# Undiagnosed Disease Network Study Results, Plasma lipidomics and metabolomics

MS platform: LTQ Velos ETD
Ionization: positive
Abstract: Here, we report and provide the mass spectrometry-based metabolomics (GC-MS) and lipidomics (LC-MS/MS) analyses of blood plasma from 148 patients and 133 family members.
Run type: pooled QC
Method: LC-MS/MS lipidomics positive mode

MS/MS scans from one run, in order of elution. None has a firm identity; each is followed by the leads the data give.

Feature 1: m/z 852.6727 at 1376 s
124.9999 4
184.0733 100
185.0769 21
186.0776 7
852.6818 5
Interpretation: Likely the lipid PC O-42:5 (C50H92NO7P, [M+H]+). The selected precursor is its M+2 isotope peak.

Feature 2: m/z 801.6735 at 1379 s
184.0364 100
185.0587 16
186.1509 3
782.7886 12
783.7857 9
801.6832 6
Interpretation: A weak lead: SM 41:2;O2, C46H91N2O6P, [M+H]+. The selected precursor is its M+2 isotope peak.

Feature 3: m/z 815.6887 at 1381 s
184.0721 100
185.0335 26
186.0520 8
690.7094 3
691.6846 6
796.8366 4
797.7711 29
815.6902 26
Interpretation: Likely the lipid SM 42:2;O2 (C47H93N2O6P, [M+H]+). The selected precursor is its M+2 isotope peak.

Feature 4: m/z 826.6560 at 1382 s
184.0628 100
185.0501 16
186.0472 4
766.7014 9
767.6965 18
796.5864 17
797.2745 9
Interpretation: Tentative composition C48H91NO7P+. The selected precursor is its M+2 isotope peak.

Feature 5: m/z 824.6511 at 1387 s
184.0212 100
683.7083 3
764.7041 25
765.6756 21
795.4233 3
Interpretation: Tentative composition C48H91NO7P+. A better scan would help confirm this. Some main peaks are unassigned, so the spectrum may be mixed.

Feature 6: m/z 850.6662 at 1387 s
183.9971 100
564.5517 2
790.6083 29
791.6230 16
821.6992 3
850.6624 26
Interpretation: Tentative composition C50H93NO7P+. A better scan would help confirm this. Some main peaks are unassigned, so the spectrum may be mixed.

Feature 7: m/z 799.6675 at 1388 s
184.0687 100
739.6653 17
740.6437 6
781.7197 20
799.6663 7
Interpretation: Tentative composition C46H92N2O6P+.

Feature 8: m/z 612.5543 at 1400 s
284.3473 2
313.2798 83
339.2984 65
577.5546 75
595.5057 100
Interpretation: Reads as inorganic or metal-containing ion.
